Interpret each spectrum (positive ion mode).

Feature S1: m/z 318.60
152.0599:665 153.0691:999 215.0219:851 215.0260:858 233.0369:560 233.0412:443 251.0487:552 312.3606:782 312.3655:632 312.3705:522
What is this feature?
Unassigned. RT = 29.3 min

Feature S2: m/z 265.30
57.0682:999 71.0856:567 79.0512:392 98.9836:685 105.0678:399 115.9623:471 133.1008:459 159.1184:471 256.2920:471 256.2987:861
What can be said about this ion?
Not annotated. RT = 29.3 min

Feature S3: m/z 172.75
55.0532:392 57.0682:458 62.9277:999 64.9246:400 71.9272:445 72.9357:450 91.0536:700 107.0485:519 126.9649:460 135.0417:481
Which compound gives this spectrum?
Not annotated. RT = 29.3 min

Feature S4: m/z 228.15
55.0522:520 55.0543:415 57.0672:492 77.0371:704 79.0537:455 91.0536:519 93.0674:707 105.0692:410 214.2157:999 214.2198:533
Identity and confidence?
Fragments with one fitting formula: 55.0543 C4H7+. RT = 29.3 min

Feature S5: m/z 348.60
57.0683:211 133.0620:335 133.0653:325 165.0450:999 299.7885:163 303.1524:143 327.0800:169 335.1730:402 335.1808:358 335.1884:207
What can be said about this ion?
Unassigned. RT = 29.3 min

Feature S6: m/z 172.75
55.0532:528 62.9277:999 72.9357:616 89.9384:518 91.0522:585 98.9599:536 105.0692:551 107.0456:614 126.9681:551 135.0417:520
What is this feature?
No confident match or formula. RT = 29.3 min

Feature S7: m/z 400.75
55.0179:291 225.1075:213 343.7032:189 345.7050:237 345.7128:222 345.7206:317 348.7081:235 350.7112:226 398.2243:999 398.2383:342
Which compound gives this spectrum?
Fragments with one fitting formula: 55.0179 C3H3O+. RT = 29.2 min

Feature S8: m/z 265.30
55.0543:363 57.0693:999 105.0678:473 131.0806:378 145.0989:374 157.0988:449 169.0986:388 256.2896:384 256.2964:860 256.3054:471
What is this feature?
Fragments with one fitting formula: 55.0543 C4H7+. RT = 29.3 min

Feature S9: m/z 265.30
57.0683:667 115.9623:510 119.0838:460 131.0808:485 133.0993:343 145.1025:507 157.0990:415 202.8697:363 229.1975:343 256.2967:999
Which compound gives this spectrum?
Unknown. RT = 29.3 min

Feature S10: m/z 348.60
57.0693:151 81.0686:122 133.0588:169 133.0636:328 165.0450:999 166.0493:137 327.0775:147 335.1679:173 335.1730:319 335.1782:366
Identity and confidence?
No annotation. RT = 29.3 min

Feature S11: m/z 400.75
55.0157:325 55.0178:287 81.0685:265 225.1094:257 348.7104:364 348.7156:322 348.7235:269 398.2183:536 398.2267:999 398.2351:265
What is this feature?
Fragments with one fitting formula: 55.0178 C3H3O+. RT = 29.3 min

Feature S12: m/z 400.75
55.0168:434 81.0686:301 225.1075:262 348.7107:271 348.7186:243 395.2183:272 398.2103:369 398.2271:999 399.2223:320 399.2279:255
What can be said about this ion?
Unknown. RT = 29.2 min

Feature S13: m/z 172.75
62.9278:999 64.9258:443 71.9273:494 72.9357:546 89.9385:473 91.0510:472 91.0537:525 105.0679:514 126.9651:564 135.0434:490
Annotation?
No annotation. RT = 29.3 min

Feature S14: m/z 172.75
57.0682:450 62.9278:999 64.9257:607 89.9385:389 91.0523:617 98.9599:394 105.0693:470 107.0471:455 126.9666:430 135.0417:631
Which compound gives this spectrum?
No confident match or formula. RT = 29.3 min

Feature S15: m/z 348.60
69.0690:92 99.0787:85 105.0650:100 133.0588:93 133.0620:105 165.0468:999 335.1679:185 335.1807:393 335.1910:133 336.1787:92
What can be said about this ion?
Not annotated. RT = 29.2 min

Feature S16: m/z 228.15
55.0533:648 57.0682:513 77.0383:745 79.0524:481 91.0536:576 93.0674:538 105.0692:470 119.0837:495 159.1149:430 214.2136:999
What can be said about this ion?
Fragments with one fitting formula: 77.0383 C6H5+. RT = 29.3 min

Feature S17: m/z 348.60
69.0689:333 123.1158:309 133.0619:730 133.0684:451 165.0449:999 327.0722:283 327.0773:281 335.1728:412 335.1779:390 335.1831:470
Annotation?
No annotation. RT = 29.3 min

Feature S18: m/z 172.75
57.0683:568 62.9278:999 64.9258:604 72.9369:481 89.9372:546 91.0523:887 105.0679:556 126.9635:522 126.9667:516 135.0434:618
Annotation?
No confident match or formula. RT = 29.2 min

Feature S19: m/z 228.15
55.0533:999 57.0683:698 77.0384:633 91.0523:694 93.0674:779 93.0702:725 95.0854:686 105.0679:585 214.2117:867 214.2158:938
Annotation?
Fragments with one fitting formula: 95.0854 C7H11+, 93.0702 C7H9+, 77.0384 C6H5+. RT = 29.3 min

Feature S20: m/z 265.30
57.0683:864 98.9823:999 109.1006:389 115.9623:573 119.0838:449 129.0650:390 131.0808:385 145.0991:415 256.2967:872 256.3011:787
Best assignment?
No annotation. RT = 29.3 min

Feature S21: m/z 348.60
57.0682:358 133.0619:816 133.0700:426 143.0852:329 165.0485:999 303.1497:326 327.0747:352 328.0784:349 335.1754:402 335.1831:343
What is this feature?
Fragments with one fitting formula: 143.0852 C11H11+. RT = 29.3 min

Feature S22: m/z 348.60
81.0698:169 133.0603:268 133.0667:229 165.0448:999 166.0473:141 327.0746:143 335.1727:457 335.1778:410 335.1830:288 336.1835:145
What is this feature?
Fragments with one fitting formula: 81.0698 C6H9+. RT = 29.3 min

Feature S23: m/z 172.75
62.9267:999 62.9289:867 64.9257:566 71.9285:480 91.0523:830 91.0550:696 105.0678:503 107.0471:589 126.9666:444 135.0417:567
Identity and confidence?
No confident match or formula. RT = 29.3 min

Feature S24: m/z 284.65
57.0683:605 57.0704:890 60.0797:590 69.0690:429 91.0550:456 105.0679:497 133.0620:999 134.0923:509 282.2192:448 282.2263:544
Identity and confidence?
Fragments with one fitting formula: 57.0704 C4H9+. RT = 29.3 min

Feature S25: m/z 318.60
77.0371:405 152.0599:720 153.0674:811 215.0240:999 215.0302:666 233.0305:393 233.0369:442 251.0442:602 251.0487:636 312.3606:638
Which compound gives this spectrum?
Unknown. RT = 29.3 min

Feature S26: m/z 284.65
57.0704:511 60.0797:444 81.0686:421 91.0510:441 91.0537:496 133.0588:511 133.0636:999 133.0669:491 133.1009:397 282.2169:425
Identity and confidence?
Fragments with one fitting formula: 57.0704 C4H9+. RT = 29.3 min

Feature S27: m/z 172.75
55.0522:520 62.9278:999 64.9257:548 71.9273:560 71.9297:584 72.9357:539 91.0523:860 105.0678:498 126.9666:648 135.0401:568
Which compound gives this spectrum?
No annotation. RT = 29.3 min

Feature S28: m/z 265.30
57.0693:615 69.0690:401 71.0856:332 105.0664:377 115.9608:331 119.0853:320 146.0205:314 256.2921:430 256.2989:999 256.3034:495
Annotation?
No annotation. RT = 29.2 min

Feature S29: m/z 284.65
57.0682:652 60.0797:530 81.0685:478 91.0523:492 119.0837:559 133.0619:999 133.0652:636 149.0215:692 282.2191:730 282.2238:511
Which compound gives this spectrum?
No annotation. RT = 29.3 min

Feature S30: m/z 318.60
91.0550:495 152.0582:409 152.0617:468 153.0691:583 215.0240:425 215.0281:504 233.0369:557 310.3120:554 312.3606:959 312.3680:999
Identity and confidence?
No confident match or formula. RT = 29.3 min

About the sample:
Study organism: Water
Sample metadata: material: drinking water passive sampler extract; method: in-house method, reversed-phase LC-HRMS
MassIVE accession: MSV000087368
